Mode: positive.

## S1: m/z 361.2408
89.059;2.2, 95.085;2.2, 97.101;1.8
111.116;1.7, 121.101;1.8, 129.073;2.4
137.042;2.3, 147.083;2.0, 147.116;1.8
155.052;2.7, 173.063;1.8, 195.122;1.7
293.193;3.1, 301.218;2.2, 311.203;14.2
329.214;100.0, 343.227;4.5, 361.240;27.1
Formula candidates: C19H37O4S+ (93% of fragment height). The first would be C19H36O4S as [M+H]+. Assuming C19H37O4S+: main product ions: 343.227 C19H35O3S+, 329.214 C18H33O3S+, 311.203 C18H31O2S+. Precursor loses CH4O to 329.214. Observed at 8.5 min.

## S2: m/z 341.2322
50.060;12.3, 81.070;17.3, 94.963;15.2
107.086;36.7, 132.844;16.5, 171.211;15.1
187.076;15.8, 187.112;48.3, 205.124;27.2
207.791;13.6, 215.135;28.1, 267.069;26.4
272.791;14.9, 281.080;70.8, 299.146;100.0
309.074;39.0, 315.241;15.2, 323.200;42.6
Ion formula probably C19H33O5+. A better scan would help confirm this. Observed at 8.3 min.

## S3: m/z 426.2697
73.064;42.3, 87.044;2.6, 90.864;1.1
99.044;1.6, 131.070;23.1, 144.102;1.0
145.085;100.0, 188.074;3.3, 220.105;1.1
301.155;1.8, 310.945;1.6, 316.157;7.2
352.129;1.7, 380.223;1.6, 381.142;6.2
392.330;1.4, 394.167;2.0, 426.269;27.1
Formula candidates: C19H40NO9+ (55% of fragment height). The first would be C19H36O9 as [M+NH4]+. Assuming C19H40NO9+: peaks explained: 145.085 C7H13O3+, 131.070 C6H11O3+, 73.064 C4H9O+. Observed at 7.8 min.

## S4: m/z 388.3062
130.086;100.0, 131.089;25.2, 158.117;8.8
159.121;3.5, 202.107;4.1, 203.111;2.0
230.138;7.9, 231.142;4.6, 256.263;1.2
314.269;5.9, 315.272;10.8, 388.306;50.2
Ion formula probably C21H42NO5+. Estimated probability 0.90. Observed at 8.6 min.
Annotated peaks: 388.306 C21H42NO5+ precursor; 314.269 C18H36NO3+ (loss of C3H6O2); 230.138 C11H20NO4+; 202.107 C9H16NO4+; 158.117 C8H16NO2+; 130.086 C6H12NO2+

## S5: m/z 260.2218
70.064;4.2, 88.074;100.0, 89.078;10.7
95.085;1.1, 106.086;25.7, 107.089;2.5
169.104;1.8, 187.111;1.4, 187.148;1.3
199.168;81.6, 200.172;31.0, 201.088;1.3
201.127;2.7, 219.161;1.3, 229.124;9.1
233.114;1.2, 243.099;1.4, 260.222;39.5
The ion is C14H30NO3+. A better scan would help confirm this. Observed at 7.7 min.

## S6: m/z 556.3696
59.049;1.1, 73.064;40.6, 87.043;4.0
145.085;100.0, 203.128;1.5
Ion C26H54NO11+, likely [M+NH4]+ of C26H50O11; structure open. Estimated probability 0.74. Observed at 9.1 min.
Annotated peaks: 145.085 C7H13O3+; 73.064 C4H9O+

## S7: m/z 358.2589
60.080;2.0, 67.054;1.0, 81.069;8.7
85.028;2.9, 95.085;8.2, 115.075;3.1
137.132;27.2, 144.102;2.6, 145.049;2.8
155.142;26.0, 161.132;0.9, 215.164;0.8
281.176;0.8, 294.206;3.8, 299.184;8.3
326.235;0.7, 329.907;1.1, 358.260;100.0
Formula candidates: C19H36NO5+ (88% of fragment height). Assuming C19H36NO5+: assigned ions: 299.184 C16H27O5+, 294.206 C17H28NO3+, 155.142 C10H19O+, 145.049 C6H9O4+, 144.102 C7H14NO2+, 137.132 C10H17+, 115.075 C6H11O2+, 95.085 C7H11+, 85.028 C4H5O2+, 81.069 C6H9+, 60.080 C3H10N+. Precursor loses C3H9N to 299.184. Observed at 7.4 min.

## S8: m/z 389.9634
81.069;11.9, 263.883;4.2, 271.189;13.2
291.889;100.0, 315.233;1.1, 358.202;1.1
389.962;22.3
Formula candidates: C16H10BrClN3O2+ (73% of fragment height). Fragments with one fitting formula: 81.069 C6H9+. Observed at 7.3 min.

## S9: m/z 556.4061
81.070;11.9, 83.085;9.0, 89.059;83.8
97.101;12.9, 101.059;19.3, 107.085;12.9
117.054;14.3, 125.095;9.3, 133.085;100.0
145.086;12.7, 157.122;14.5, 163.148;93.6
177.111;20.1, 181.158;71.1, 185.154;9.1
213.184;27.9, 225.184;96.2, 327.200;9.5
Ion formula probably C27H58NO10+. Estimated probability 0.58. Observed at 8.9 min.
Annotated peaks: 327.200 C14H31O8+; 225.184 C14H25O2+; 213.184 C13H25O2+; 185.154 C11H21O2+; 181.158 C12H21O+; 177.111 C8H17O4+; 163.148 C12H19+; 157.122 C9H17O2+; 145.086 C7H13O3+; 133.085 C6H13O3+; 125.095 C8H13O+; 117.054 C5H9O3+; 107.085 C8H11+; 101.059 C5H9O2+; 97.101 C7H13+; 89.059 C4H9O2+; 83.085 C6H11+; 81.070 C6H9+

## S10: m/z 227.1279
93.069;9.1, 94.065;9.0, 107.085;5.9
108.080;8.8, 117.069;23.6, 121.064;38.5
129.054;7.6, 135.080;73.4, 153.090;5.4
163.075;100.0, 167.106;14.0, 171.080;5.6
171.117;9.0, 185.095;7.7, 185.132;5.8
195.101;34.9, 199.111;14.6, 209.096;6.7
Ion C12H19O4+, likely [M+H]+ of C12H18O4; structure open. Estimated probability 0.90. Observed at 7.4 min.
Candidates for C12H18O4 [M+H]+, with the chance of each: dimethyl deca-2,4-dienedioate, COC(=O)C=CC=CCCCCC(=O)OC, p=12%; COC(=O)C1=COC(OC)C2C(C)CCC12, p=8%; none of these, p=80%
Annotated peaks: 195.101 C11H15O3+ (loss of CH4O); 167.106 C10H15O2+ (loss of C2H4O2); 163.075 C10H11O2+ (loss of C2H8O2); 153.090 C9H13O2+ (loss of C3H6O2); 135.080 C9H11O+ (loss of C3H8O3); 129.054 C6H9O3+ (loss of C6H10O); 121.064 C8H9O+; 117.069 C9H9+; 107.085 C8H11+; 93.069 C7H9+

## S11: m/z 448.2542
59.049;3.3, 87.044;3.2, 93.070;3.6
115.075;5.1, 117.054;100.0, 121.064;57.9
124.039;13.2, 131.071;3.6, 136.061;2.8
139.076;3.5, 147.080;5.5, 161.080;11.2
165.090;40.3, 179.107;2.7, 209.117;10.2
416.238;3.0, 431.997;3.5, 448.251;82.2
[M+NH4]+ of C21H34O9; best candidate, uncertain: COC(=O)COCCOCCOCCOCCOCCOCCOc1ccccc1. Estimated probability 0.70. Observed at 7.0 min.
Candidates for C21H34O9 [M+NH4]+, with the chance of each: COC(=O)COCCOCCOCCOCCOCCOCCOc1ccccc1, p=70%; none of these, p=30%
Annotated peaks: 448.251 C21H38NO9+ precursor; 209.117 C12H17O3+; 165.090 C10H13O2+; 161.080 C7H13O4+; 147.080 C10H11O+; 121.064 C8H9O+; 117.054 C5H9O3+; 115.075 C6H11O2+

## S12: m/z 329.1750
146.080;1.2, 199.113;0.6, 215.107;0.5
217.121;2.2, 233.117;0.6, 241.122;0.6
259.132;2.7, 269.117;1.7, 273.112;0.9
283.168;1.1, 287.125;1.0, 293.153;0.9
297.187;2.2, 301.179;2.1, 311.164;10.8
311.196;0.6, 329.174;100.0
Ion C20H25O4+, likely [M+H]+ of C20H24O4; structure open. Estimated probability 0.80. Observed at 8.9 min.
Candidates for C20H24O4 [M+H]+, with the chance of each: Bharangin, CC(C)C1=CC2=CC=C3C(C)(C)CC(=O)OC3(C)CC2=C(O)C1=O, p=17%; CC(C)C1=C(O)C(=O)C2=C(C=CC3C4(C)CCCC3(C2)OC4)C1=O, p=4%; CC(C)C(=O)c1c(O)c2c(c3c1OC(C)(C)C=C3)OC(C)(C)C=C2, p=4%; none of these, p=75%
Annotated peaks: 329.174 C20H25O4+ precursor; 311.164 C20H23O3+ (loss of H2O); 301.179 C19H25O3+ (loss of CO); 293.153 C20H21O2+ (loss of 2 H2O); 283.168 C19H23O2+ (loss of CH2O2); 269.117 C17H17O3+ (loss of C3H8O); 259.132 C16H19O3+ (loss of C4H6O); 241.122 C16H17O2+ (loss of C4H8O2); 217.121 C14H17O2+

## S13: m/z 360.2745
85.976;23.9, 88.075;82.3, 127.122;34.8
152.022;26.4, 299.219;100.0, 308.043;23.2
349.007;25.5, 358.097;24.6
Ion formula probably C19H38NO5+. Estimated probability 0.73. Observed at 8.0 min.
Annotated peaks: 299.219 C17H31O4+ (loss of C2H7NO); 88.075 C4H10NO+

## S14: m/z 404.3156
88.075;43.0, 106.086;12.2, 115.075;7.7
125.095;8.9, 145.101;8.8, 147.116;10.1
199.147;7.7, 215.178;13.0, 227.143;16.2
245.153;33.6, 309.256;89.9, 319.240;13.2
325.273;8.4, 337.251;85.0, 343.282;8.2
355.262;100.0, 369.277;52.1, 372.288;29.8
Tentatively COC(=O)CCC(C)C1CCC2C3CCC4CC(N)CCC4(C)C3CC(=O)C12C or a related isomer (C25H41NO3, [M+H]+). Estimated probability 0.51. Observed at 8.1 min.
Candidates, with the chance of each: COC(=O)CCC(C)C1CCC2C3CCC4CC(N)CCC4(C)C3CC(=O)C12C as [M+H]+, p=21%; COC(=O)CCC(C)C1CCC2C3CCC4CCCCC4(C)C3=CC(=O)C12C as [M+NH4]+, p=9%; none of these, p=70%
Annotated peaks: 372.288 C24H38NO2+ (loss of CH4O); 369.277 C25H37O2+ (loss of H2O + NH3); 355.262 C24H35O2+ (loss of CH7NO); 337.251 C24H33O+ (loss of CH9NO2); 325.273 C20H37O3+ (loss of C5H5N); 319.240 C24H31+ (loss of CH11NO3); 309.256 C23H33+ (loss of C2H9NO3); 245.153 C16H21O2+; 215.178 C16H23+; 199.147 C15H19+; 147.116 C11H15+; 145.101 C11H13+; 125.095 C8H13O+; 115.075 C6H11O2+; 106.086 C4H12NO2+; 88.075 C4H10NO+

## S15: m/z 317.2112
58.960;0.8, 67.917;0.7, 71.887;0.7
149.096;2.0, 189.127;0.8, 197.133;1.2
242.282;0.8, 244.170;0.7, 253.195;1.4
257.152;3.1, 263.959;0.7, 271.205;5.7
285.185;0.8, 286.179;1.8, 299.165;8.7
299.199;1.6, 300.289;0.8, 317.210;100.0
Ion C20H29O3+, likely [M+H]+ of C20H28O3; structure open. Estimated probability 0.73. Observed at 9.0 min.
Candidates for C20H28O3 [M+H]+, with the chance of each: C=C1C(=O)C23CCC4C(C)(C(=O)O)CCCC4(C)C2CCC1C3, p=13%; 7-oxo-13-epi-pimara-8,15-dien-18-oic acid, C=CC1(C)CCC2=C(C1)C(=O)CC1C(C)(C(=O)O)CCCC21C, p=4%; none of these, p=83%
Annotated peaks: 317.210 C20H29O3+ precursor; 299.199 C20H27O2+ (loss of H2O); 285.185 C19H25O2+ (loss of CH4O); 271.205 C19H27O+ (loss of CH2O2); 257.152 C17H21O2+ (loss of C3H8O); 253.195 C19H25+ (loss of CH2O2 + H2O); 189.127 C13H17O+; 149.096 C10H13O+

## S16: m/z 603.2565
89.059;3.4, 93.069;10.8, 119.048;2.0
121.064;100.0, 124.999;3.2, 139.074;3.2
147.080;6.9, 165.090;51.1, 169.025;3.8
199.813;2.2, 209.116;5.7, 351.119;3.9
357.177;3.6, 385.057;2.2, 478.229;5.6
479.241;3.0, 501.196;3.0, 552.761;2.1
Ion C28H44O12P+, likely [M+H]+ of C28H43O12P; structure open. Estimated probability 0.79. Observed at 7.0 min.
Candidates for C28H43O12P [M+H]+, with the chance of each: O=P(O)(OCCOCCOCCOCCOc1ccccc1)OCCOCCOCCOCCOc1ccccc1 (in silico), p=19%; none of these, p=81%
Annotated peaks: 209.116 C12H17O3+; 165.090 C10H13O2+; 147.080 C10H11O+; 121.064 C8H9O+; 93.069 C7H9+

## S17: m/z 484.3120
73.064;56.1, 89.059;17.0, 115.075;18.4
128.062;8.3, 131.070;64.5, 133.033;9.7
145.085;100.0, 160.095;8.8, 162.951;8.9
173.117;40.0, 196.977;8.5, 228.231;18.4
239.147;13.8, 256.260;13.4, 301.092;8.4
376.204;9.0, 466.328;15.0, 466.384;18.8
Ion C22H46NO10+, likely [M+NH4]+ of C22H42O10; structure open. A better scan would help confirm this. Estimated probability 0.85. Observed at 8.4 min.
Annotated peaks: 228.231 C14H30NO+; 173.117 C9H17O3+; 145.085 C7H13O3+; 131.070 C6H11O3+; 115.075 C6H11O2+; 89.059 C4H9O2+; 73.064 C4H9O+

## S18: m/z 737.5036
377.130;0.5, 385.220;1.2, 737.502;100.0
[M+Na]+ of C36H74O13, probably PPG (12), CC(O)COC(C)COC(C)COC(C)COC(C)COC(C)COC(C)COC(C)COC(C)COC(C)COC(C)COC(C)CO. This ion alone may not settle the call. Estimated probability 0.76. Observed at 9.0 min.

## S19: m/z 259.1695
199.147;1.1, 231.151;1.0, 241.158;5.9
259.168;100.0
Ion C17H23O2+, likely [M+H]+ of C17H22O2; structure open. Estimated probability 0.81. Observed at 9.3 min.
Annotated peaks: 259.168 C17H23O2+ precursor; 241.158 C17H21O+ (loss of H2O); 199.147 C15H19+ (loss of C2H4O2)

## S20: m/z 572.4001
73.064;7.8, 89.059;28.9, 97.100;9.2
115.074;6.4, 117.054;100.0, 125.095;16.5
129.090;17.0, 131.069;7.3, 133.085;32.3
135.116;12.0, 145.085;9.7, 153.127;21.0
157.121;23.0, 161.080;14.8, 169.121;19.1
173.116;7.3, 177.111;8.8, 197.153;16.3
Ion formula probably C40H50N3+. This ion alone may not settle the call. Much of the strong signal is not assigned to this ion. Observed at 8.1 min.

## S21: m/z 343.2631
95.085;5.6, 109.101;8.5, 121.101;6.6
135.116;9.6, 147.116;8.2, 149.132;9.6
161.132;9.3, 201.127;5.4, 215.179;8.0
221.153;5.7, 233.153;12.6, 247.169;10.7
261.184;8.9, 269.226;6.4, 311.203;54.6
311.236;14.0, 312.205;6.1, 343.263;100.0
The ion is C23H35O2+. Estimated probability 0.99. Observed at 9.4 min.
Candidates, with the chance of each: CC(CCC(=O)O)C1CCC2C3CCC4CC(O)CCC4(C)C3CC(O)C12 as [M+H-2H2O]+, p=6%; COC(=O)CCC1CCC2C3CCC4CC(O)CCC4(C)C3CC(O)C12C as [M+H-2H2O]+ (in silico), p=5%; COC(=O)C=CC1CCC2C3CCC4CC(O)CCC4(C)C3CCC12C as [M+H-H2O]+, p=3%; COC(=O)CCC1CCC2C3C(O)CC4CC(O)CCC4(C)C3CCC12C as [M+H-2H2O]+, p=3%; none of these, p=83%
Annotated peaks: 343.263 C23H35O2+ precursor; 311.236 C22H31O+ (loss of CH4O); 269.226 C20H29+ (loss of C3H6O2); 261.184 C17H25O2+ (loss of C6H10); 247.169 C16H23O2+ (loss of C7H12); 233.153 C15H21O2+; 221.153 C14H21O2+; 215.179 C16H23+; 201.127 C14H17O+; 161.132 C12H17+; 149.132 C11H17+; 147.116 C11H15+; 135.116 C10H15+; 121.101 C9H13+; 109.101 C8H13+; 95.085 C7H11+

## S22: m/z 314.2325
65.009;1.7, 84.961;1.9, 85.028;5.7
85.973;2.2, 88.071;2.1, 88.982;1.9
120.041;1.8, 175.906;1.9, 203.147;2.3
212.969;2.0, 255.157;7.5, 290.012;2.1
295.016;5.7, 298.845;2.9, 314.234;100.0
Precursor loses C3H9N to 255.157. Fragments with one fitting formula: 85.028 C4H5O2+. Observed at 7.3 min.

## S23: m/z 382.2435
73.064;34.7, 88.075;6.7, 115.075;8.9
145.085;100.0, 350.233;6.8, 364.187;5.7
Formula candidates: C17H36NO8+ (81% of fragment height). Assuming C17H36NO8+: assigned ions: 145.085 C7H13O3+, 115.075 C6H11O2+, 73.064 C4H9O+. Observed at 7.7 min.

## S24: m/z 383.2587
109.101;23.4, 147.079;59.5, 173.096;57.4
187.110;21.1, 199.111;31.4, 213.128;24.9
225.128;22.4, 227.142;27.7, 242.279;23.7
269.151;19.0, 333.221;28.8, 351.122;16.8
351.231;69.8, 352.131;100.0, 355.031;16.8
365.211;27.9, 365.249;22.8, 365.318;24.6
The ion is C25H35O3+. Estimated probability 0.92. Observed at 9.0 min.
Annotated peaks: 351.231 C24H31O2+ (loss of CH4O); 333.221 C24H29O+ (loss of CH6O2); 269.151 C18H21O2+; 227.142 C16H19O+; 199.111 C14H15O+; 187.110 C13H15O+; 173.096 C12H13O+; 147.079 C10H11O+; 109.101 C8H13+

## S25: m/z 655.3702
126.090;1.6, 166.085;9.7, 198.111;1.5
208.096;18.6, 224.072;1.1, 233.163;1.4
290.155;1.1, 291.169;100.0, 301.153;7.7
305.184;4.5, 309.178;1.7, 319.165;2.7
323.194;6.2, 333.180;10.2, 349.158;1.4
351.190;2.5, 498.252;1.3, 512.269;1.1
Ion formula probably C35H51N4O8+. Estimated probability 0.66. Observed at 8.1 min.
Annotated peaks: 333.180 C18H25N2O4+; 323.194 C17H27N2O4+; 305.184 C17H25N2O3+; 301.153 C17H21N2O3+; 291.169 C16H23N2O3+; 208.096 C11H14NO3+; 166.085 C9H12NO2+

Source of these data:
Source given for the study: environmental samples
Mass spectrometer: LTQ Orbitrap Elite
Study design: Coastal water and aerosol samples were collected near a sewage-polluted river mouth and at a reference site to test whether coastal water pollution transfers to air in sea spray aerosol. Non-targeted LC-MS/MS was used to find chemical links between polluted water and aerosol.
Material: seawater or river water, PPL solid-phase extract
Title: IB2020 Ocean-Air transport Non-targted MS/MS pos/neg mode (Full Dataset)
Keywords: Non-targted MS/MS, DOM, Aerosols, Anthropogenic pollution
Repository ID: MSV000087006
